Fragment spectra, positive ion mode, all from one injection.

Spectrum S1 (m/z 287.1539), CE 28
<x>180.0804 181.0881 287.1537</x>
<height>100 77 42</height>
<annotation>"C13H10N+" "C13H11N+•" "C20H19N2+ (precursor)"</annotation>
Assignment: C20H19N2+; most likely C20H18N2 as [M+H]+. No structure assigned. (p = 0.72).

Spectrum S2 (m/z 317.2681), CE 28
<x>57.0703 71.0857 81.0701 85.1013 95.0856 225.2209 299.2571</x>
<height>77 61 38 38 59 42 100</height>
<annotation>"C4H9+" "C5H11+" "C6H9+" "C6H13+" "C7H11+" "C15H29O+ (loss of C3H8O3)" "C18H35O3+ (loss of H2O)"</annotation>
Assignment: A weak lead: MG 15:0, C18H36O4, [M+H]+. (p = 0.68).

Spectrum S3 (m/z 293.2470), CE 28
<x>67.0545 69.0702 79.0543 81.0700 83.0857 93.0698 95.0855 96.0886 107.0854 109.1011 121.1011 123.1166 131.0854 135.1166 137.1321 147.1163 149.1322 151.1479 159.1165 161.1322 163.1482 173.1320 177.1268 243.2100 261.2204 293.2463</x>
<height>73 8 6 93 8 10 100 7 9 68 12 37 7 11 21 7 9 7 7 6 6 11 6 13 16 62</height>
<annotation>"C5H7+" "C5H9+" "C6H7+" "C6H9+" "C6H11+" "C7H9+" "C7H11+" "" "C8H11+" "C8H13+" "C9H13+" "C9H15+" "C10H11+" "C10H15+" "C10H17+" "C11H15+" "C11H17+" "C11H19+" "C12H15+" "C12H17+" "C12H19+" "" "C12H17O+" "C18H27+ (loss of CH6O2)" "C18H29O+ (loss of CH4O)" "C19H33O2+ (precursor)"</annotation>
Assignment: A weak lead: FA 18:3 methyl ester, C19H32O2, [M+H]+. (p = 0.54).

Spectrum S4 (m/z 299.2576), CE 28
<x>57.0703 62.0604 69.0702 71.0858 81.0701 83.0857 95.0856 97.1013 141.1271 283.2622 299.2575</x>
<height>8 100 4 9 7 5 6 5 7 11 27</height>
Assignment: Composition C18H35O3+; not identified further. This scan alone may not settle the call. Some main peaks are unassigned, so the spectrum may be mixed.

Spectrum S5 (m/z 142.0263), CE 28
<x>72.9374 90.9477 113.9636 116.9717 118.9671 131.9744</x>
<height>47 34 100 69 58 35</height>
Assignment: Reads as inorganic or metal-containing ion. (p = 0.80).

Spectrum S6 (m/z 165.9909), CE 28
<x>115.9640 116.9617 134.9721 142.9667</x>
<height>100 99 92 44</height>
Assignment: Reads as inorganic or metal-containing ion. (p = 0.80).

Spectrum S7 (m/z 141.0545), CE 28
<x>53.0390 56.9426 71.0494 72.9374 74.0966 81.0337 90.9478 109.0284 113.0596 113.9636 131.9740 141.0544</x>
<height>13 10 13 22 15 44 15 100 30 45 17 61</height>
<annotation>"C4H5+ (loss of C3H4O3)" "" "C4H7O+ (loss of C3H2O2)" "" "" "C5H5O+ (loss of C2H4O2)" "" "C6H5O2+ (loss of CH4O)" "C6H9O2+ (loss of CO)" "" "" "C7H9O3+ (precursor)"</annotation>
Assignment: C7H9O3+; most likely C7H8O3 as [M+H]+. No structure assigned. (p = 0.89).

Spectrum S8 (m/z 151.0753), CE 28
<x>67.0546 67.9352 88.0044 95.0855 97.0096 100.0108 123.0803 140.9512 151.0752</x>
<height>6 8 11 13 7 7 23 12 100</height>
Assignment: C9H11O2+; most likely C9H10O2 as [M+H]+. No structure assigned.

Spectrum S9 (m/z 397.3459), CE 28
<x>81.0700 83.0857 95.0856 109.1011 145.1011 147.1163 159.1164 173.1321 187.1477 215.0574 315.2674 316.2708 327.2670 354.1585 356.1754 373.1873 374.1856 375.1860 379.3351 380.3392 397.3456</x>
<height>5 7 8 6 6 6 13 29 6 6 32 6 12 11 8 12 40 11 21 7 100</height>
<annotation>"C6H9+" "C6H11+" "C7H11+" "C8H13+" "C11H13+" "C11H15+" "C12H15+" "C13H17+" "C14H19+" "" "C22H35O+ (loss of C6H10)" "" "" "" "" "" "" "" "C28H43+ (loss of H2O)" "" "C28H45O+ (precursor)"</annotation>
Assignment: C28H45O+; most likely C28H44O as [M+H]+. No structure assigned. (p = 0.78).
Ranked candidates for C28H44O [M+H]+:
ergosta-5,7,24(28)-trien-3beta-ol, C=C(CCC(C)C1CCC2C3=CC=C4CC(O)CCC4(C)C3CCC21C)C(C)C 15%
Vitamin D2, C=C1CCC(O)CC1=CC=C1CCCC2(C)C1CCC2C(C)C=CC(C)C(C)C 14%
CC(C)=C(C)CCC(C)C1CCC2C3=CC=C4CC(O)CCC4(C)C3CCC21C 10%
C=C(C)C(C)CCC(C)C1CCC2C3=CC=C4CC(O)CCC4(C)C3CCC21C 7%
CC=C(CC)CCC(C)C1CCC2C3=CC=C4CC(O)CCC4(C)C3CCC21C 6%
not listed 48%

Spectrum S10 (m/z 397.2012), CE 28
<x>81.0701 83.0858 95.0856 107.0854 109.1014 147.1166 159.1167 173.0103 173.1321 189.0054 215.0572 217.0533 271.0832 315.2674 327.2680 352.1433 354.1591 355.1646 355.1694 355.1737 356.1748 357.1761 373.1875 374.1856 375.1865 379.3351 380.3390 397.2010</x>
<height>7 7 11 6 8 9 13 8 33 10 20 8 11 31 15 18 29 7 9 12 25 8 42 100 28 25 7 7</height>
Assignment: Neutral losses: C2H7N to 352.1433. By mass alone: 173.1321 C13H17+, 159.1167 C12H15+, 147.1166 C11H15+, 109.1014 C8H13+, 107.0854 C8H11+, 95.0856 C7H11+, 83.0858 C6H11+, 81.0701 C6H9+. Formula: undetermined. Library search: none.

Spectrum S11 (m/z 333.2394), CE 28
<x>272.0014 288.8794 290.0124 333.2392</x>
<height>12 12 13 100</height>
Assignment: Composition C19H34NaO3+; not identified further. Another ion of the same compound would help confirm this.

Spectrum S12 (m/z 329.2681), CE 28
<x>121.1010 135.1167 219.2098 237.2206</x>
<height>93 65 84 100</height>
<annotation>"C9H13+" "C10H15+" "C16H27+" "C16H29O+ (loss of C3H8O3)"</annotation>
Assignment: A weak lead: MG 16:1, C19H36O4, [M+H]+. (p = 0.51).

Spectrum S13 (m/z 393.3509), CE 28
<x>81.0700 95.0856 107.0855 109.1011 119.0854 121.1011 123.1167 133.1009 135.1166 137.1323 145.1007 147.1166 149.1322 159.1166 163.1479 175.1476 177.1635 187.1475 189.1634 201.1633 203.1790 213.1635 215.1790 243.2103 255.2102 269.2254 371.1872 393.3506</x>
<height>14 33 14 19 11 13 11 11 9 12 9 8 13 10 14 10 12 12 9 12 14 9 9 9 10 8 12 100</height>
<annotation>"C6H9+" "C7H11+" "C8H11+" "C8H13+" "C9H11+" "C9H13+" "C9H15+" "C10H13+" "C10H15+" "C10H17+" "C11H13+" "C11H15+" "C11H17+" "C12H15+" "C12H19+" "C13H19+" "C13H21+" "C14H19+" "C14H21+" "C15H21+" "C15H23+" "C16H21+" "C16H23+" "C18H27+" "C19H27+" "C20H29+" "" "C29H45+ (precursor)"</annotation>
Assignment: Best ion formula, uncertain: C29H45+. (p = 0.86).

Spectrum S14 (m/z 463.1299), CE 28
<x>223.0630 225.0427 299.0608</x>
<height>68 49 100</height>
<annotation>"" "" "C16H13NO3S+•"</annotation>
Assignment: Best ion formula, uncertain: C23H22F3N2O3S+. (p = 0.58).

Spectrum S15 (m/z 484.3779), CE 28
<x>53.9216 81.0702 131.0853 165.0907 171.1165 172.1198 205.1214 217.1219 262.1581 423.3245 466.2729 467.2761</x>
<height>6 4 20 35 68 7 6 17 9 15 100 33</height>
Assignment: By mass alone: 171.1165 C13H15+, 131.0853 C10H11+. Formula: undetermined. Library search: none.
